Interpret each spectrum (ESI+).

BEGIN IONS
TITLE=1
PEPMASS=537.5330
281.2953 19 C18H37N2+
282.2790 100 C18H36NO+
283.2822 22
299.3045 16 C18H39N2O+
END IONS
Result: Tentatively N-[2-(hexadecanoylamino)ethyl]hexadecanamide, CCCCCCCCCCCCCCCC(=O)NCCNC(=O)CCCCCCCCCCCCCCC or a related isomer (C34H68N2O2, [M+H]+). This scan alone may not settle the call. Elutes at 675 s.
Possible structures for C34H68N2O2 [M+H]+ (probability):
- 68% N-[2-(hexadecanoylamino)ethyl]hexadecanamide, CCCCCCCCCCCCCCCC(=O)NCCNC(=O)CCCCCCCCCCCCCCC
- 32% not listed

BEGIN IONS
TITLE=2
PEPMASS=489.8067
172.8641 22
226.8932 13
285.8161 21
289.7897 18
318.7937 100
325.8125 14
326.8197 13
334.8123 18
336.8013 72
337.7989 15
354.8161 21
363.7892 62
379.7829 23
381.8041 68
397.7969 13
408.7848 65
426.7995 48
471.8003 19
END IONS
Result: Likely inorganic or metal-containing ion. Elutes at 724 s.

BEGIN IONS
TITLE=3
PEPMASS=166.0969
81.0439 5 C4H5N2+ (loss of C4H7NO)
83.0623 5
106.0524 3
107.0587 11
124.0870 100 C6H10N3+ (loss of C2H2O)
125.0929 11
128.0809 3
130.9549 3
133.0740 3
137.0660 4
141.0697 3
147.0939 4
152.9578 3
164.1126 7
END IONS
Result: C8H12N3O+; most likely C8H11N3O as [M+H]+. No structure assigned. This scan alone may not settle the call. Elutes at 728 s.
Possible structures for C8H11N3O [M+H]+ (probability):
- 17% N-(4,6-dimethylpyrimidin-2-yl)acetamide, CC(=O)Nc1nc(C)cc(C)n1
- 83% not listed

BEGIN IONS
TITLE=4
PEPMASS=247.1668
107.0611 7 C6H7N2+
124.0871 100 C6H10N3+
125.0908 12
148.0871 21 C8H10N3+ (loss of C4H9N3)
165.1110 6
END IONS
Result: Composition C12H19N6+; not identified further. This scan alone may not settle the call. Elutes at 731 s.

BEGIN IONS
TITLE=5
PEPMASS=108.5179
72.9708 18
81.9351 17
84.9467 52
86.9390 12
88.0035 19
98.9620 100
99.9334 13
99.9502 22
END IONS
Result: Likely inorganic or metal-containing ion. Elutes at 732 s.

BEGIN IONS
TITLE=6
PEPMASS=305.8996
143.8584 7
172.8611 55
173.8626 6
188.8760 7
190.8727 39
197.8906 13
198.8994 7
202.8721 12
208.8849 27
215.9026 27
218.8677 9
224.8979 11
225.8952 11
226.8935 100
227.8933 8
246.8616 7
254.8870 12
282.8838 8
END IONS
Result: Likely inorganic or metal-containing ion. Elutes at 743 s.

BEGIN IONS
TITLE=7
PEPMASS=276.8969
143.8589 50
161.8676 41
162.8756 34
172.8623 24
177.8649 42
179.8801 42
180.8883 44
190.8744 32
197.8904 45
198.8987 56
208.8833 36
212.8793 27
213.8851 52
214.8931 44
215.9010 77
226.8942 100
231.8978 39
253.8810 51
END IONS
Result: Likely inorganic or metal-containing ion. Elutes at 745 s.

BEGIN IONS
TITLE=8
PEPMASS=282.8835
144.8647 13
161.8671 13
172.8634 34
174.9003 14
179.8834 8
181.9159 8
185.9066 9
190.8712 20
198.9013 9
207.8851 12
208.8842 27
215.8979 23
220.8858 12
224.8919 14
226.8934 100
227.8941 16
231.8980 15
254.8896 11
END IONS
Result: Likely inorganic or metal-containing ion. Elutes at 747 s.

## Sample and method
Species: Homo sapiens
Instrument: maXis
Study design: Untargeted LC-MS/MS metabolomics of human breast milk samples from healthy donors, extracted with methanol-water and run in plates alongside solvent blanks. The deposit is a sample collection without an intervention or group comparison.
Extract: methanol-water (4:1)
Method: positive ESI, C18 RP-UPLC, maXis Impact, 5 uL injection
Material: breast milk
Clinical group: healthy
Tags: breast milk, GNPS, SEED CMI
MassIVE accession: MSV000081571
